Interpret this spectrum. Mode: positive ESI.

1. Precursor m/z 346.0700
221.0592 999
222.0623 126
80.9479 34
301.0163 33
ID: Tentative formulas, best first: C12H16N3O7S+ (74% of fragment height). tR 44 s.

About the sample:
Acquired on: Q Exactive
Study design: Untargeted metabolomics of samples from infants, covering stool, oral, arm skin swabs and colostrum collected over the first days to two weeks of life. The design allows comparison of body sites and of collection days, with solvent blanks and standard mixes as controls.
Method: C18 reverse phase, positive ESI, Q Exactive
Run type: blank
Keywords: SEED, untargeted metabolomics, fecal
